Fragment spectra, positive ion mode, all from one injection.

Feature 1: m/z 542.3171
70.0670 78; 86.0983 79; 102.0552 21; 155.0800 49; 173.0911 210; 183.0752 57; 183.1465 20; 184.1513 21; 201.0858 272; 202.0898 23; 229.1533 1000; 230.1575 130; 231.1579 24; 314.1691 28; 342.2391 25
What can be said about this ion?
Best ion formula, uncertain: C25H44N5O8+. It comes off at 208 s.
Peaks:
173.0911 C7H13N2O3+
183.0752 C8H11N2O3+
201.0858 C8H13N2O4+
229.1533 C11H21N2O3+

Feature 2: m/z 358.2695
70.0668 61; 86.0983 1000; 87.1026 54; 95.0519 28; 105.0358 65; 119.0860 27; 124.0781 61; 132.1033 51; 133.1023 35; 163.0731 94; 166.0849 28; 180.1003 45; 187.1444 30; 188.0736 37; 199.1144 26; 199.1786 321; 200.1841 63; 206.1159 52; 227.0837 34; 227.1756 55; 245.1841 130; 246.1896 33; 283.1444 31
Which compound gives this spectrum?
Ion formula C18H36N3O4+; adduct and structure open. A better scan would help confirm this. Much of the strong signal is not assigned to this ion. It comes off at 215 s.

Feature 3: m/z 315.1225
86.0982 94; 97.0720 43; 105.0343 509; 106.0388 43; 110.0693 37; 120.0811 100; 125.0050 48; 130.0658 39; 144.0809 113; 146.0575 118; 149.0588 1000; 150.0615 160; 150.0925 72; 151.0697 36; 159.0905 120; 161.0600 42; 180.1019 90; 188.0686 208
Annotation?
[M+H]+ of C18H18O5; best candidate, uncertain: Diethylene glycol dibenzoate, O=C(OCCOCCOC(=O)c1ccccc1)c1ccccc1. It comes off at 207 s.
Peaks:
149.0588 C9H9O2+ (C9H10O3 lost)
161.0600 C10H9O2+ (C8H10O3 lost)
Structure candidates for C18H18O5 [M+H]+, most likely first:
Diethylene glycol dibenzoate, O=C(OCCOCCOC(=O)c1ccccc1)c1ccccc1, p=0.52
something else, p=0.48

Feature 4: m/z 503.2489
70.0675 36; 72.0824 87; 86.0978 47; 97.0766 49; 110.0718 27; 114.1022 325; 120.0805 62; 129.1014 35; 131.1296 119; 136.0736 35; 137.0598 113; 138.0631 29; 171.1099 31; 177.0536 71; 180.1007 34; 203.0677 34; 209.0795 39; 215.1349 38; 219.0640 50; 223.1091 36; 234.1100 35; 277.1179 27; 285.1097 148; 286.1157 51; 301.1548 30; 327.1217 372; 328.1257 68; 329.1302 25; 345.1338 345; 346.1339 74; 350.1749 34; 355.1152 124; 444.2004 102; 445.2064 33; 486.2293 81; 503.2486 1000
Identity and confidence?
C25H35N4O7+; most likely C25H34N4O7 as [M+H]+. No structure assigned. It comes off at 208 s.
Peaks:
97.0766 C5H9N2+
110.0718 C5H8N3+
114.1022 C5H12N3+
120.0805 C8H10N+
129.1014 C6H13N2O+
131.1296 C5H15N4+
137.0598 C8H9O2+
177.0536 C10H9O3+
180.1007 C10H14NO2+
209.0795 C11H13O4+
219.0640 C12H11O4+
277.1179 C14H17N2O4+
301.1548 C17H21N2O3+
327.1217 C19H19O5+ (C6H16N4O2 lost)
345.1338 C19H21O6+ (C6H14N4O lost)
350.1749 C22H24NO3+ (C3H11N3O4 lost)
444.2004 C24H30NO7+ (CH5N3 lost)
503.2486 C25H35N4O7+ (precursor)

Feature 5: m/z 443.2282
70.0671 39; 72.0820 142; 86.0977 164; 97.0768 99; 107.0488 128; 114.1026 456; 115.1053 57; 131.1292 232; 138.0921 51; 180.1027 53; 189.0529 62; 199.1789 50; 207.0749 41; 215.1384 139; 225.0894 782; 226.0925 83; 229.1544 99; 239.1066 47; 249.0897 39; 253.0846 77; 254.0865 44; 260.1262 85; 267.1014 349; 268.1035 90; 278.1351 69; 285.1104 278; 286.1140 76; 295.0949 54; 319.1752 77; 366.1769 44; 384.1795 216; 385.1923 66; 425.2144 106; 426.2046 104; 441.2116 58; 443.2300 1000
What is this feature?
C23H31N4O5+; most likely C23H30N4O5 as [M+H]+. No structure assigned. It comes off at 206 s.
Peaks:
97.0768 C5H9N2+
107.0488 C7H7O+
114.1026 C5H12N3+
131.1292 C5H15N4+
199.1789 C11H23N2O+
207.0749 C10H11N2O3+
215.1384 C10H19N2O3+
225.0894 C15H13O2+
229.1544 C11H21N2O3+
239.1066 C16H15O2+
249.0897 C17H13O2+ (C6H18N4O3 lost)
253.0846 C16H13O3+ (C7H18N4O2 lost)
267.1014 C17H15O3+ (C6H16N4O2 lost)
285.1104 C17H17O4+ (C6H14N4O lost)
295.0949 C18H15O4+ (C5H16N4O lost)
319.1752 C16H23N4O3+ (C7H8O2 lost)
384.1795 C22H26NO5+ (CH5N3 lost)
443.2300 C23H31N4O5+ (precursor)

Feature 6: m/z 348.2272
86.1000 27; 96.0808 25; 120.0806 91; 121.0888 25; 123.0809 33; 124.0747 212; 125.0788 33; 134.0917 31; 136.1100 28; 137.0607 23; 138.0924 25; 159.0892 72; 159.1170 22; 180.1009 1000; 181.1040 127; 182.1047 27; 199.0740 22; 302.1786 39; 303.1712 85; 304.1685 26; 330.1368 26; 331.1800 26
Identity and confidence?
Candidate ion formulas, none certain: C19H30N3O3+ (score 0.51, explains 63%). The first would be C19H29N3O3 as [M+H]+. Under C19H30N3O3+: assigned ions: 303.1712 C17H23N2O3+, 180.1009 C10H14NO2+, 124.0747 C7H10NO+, 120.0806 C8H10N+. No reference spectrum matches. It comes off at 208 s.

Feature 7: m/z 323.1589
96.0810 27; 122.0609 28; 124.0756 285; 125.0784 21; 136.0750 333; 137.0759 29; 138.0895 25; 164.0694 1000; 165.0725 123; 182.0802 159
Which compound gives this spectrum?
Best ion formula, uncertain: C16H23N2O5+. It comes off at 193 s.
Peaks:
124.0756 C7H10NO+ (C9H13NO4 lost)
136.0750 C8H10NO+ (C8H13NO4 lost)
164.0694 C9H10NO2+ (C7H13NO3 lost)
182.0802 C9H12NO3+ (C7H11NO2 lost)

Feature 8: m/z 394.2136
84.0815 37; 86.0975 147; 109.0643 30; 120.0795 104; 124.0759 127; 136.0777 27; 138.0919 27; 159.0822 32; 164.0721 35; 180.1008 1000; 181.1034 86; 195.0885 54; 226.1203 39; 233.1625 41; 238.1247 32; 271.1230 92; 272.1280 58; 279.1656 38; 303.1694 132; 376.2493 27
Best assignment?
Small ions: 124.0759 C7H10NO+. Candidate ion formulas, none certain: C20H32N3O3S+ (score 0.11, explains 83%). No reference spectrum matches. It comes off at 220 s.

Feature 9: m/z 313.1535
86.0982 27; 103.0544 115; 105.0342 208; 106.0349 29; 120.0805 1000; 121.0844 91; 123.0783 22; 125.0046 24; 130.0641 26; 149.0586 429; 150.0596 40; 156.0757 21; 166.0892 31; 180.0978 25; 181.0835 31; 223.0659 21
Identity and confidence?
Tentatively Phe-Phe, NC(Cc1ccccc1)C(=O)NC(Cc1ccccc1)C(=O)O or a related isomer (C18H20N2O3, [M+H]+). It comes off at 194 s.
Peaks:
103.0544 C8H7+
105.0342 C7H5O+
120.0805 C8H10N+ (C10H11NO3 lost)
149.0586 C9H9O2+ (C9H12N2O lost)
Structure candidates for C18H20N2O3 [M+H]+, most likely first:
Phe-Phe, NC(Cc1ccccc1)C(=O)NC(Cc1ccccc1)C(=O)O, p=0.64
NC(Cc1ccccc1)C(=O)NCCOC(=O)c1ccccc1 (in silico), p=0.04
something else, p=0.32

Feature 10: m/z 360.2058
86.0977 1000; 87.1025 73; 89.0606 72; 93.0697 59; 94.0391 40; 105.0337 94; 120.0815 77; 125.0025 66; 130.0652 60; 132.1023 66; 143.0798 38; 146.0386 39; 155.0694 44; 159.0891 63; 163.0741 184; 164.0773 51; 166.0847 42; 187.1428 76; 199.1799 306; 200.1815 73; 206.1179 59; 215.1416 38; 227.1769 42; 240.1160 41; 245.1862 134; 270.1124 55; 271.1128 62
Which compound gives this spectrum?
Small ions: 132.1023 C6H14NO2+, 130.0652 C9H8N+, 93.0697 C7H9+. Formula: undetermined. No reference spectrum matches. It comes off at 215 s.

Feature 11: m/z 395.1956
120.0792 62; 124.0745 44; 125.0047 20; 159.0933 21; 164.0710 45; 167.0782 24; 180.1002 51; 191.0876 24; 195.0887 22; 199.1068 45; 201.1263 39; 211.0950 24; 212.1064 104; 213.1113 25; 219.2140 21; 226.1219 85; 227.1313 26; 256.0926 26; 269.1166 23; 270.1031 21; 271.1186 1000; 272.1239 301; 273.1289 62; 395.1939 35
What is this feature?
Best ion formula, uncertain: C23H27N2O4+. A better scan would help confirm this. It comes off at 211 s.
Peaks:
124.0745 C7H10NO+
164.0710 C9H10NO2+
199.1068 C9H15N2O3+ (C14H12O lost)
212.1064 C14H14NO+ (C9H13NO3 lost)
226.1219 C15H16NO+ (C8H11NO3 lost)
271.1186 C16H17NO3+•
395.1939 C23H27N2O4+ (precursor)

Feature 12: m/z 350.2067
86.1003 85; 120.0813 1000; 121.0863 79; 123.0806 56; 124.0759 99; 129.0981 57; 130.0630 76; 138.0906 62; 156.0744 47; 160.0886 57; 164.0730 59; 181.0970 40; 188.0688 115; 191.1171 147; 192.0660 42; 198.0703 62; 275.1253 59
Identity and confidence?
Tentatively Ala-Phe-Leu, CC(C)CC(NC(=O)C(Cc1ccccc1)NC(=O)C(C)N)C(=O)O or a related isomer (C18H27N3O4, [M+H]+). It comes off at 200 s.
Peaks:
120.0813 C8H10N+
123.0806 C8H11O+
124.0759 C7H10NO+
138.0906 C8H12NO+
181.0970 C9H13N2O2+ (C9H15NO2 lost)
191.1171 C11H15N2O+ (C7H13NO3 lost)
192.0660 C10H10NO3+ (C8H18N2O lost)

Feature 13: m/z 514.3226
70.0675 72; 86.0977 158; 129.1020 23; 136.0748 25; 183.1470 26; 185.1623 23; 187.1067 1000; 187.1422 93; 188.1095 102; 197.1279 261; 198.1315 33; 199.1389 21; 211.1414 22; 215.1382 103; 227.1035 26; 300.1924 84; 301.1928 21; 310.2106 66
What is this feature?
Best ion formula, uncertain: C24H44N5O7+. It comes off at 198 s.
Peaks:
187.1067 C8H15N2O3+
197.1279 C10H17N2O2+
215.1382 C10H19N2O3+
310.2106 C16H28N3O3+

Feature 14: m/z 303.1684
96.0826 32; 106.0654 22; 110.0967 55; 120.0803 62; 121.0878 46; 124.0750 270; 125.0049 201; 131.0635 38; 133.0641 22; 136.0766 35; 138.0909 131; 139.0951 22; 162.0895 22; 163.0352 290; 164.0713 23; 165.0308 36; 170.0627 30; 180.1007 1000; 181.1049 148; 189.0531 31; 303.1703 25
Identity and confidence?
Best ion formula, uncertain: C17H23N2O3+. It comes off at 207 s.
Peaks:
110.0967 C7H12N+ (C10H11NO3 lost)
120.0803 C8H10N+ (C9H13NO3 lost)
124.0750 C7H10NO+ (C10H13NO2 lost)
138.0909 C8H12NO+ (C9H11NO2 lost)
180.1007 C10H14NO2+ (C7H9NO lost)
303.1703 C17H23N2O3+ (precursor)

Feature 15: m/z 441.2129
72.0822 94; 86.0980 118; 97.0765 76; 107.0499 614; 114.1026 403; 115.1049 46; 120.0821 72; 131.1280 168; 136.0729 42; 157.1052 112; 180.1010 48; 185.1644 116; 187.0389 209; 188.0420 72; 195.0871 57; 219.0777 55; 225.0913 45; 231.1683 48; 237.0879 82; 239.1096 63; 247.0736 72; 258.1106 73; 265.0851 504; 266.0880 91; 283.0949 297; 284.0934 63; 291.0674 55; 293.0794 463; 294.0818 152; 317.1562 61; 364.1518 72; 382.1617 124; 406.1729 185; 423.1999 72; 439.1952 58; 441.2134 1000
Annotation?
Best ion formula, uncertain: C23H29N4O5+. A better scan would help confirm this. It comes off at 211 s.
Peaks:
97.0765 C5H9N2+
114.1026 C5H12N3+
131.1280 C5H15N4+
180.1010 C10H14NO2+
185.1644 C10H21N2O+
187.0389 C11H7O3+
195.0871 C8H11N4O2+
225.0913 C15H13O2+
231.1683 C11H23N2O3+
237.0879 C14H11N3O+•
265.0851 C17H13O3+ (C6H16N4O2 lost)
283.0949 C17H15O4+ (C6H14N4O lost)
293.0794 C18H13O4+ (C5H16N4O lost)
406.1729 C23H24N3O4+ (H2O + NH3 lost)
423.1999 C23H27N4O4+ (H2O lost)
441.2134 C23H29N4O5+ (precursor)

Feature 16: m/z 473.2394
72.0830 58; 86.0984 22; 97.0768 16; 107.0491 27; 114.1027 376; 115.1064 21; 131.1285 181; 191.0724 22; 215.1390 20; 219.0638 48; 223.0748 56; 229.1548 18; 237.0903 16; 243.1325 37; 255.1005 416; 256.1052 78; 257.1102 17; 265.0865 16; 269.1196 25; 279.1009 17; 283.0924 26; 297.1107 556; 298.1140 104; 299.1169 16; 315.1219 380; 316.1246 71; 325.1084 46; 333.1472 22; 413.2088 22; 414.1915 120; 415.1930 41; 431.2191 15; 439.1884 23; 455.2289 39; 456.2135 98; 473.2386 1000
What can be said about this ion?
Precursor loses NH3 to 456.2135. Small ions: 131.1285 C5H15N4+. Candidate ion formulas, none certain: C24H33N4O6+ (score 0.27, explains 87%); C21H37N4O6S+ (score 0.16, explains 89%). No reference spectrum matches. It comes off at 204 s.

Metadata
Organism: Homo sapiens
Instrument: maXis
Preparation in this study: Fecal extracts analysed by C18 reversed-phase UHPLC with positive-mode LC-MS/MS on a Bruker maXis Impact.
Study design: Human fecal samples were collected at baseline and after ketone supplementation added to a ketogenic diet. The untargeted metabolomics design compares the same participants before and after supplementation.
This injection: material: feces; method: C18 RP-UHPLC, positive mode, Bruker maXis Impact; treatment: baseline before ketone supplementation; time: baseline
Study: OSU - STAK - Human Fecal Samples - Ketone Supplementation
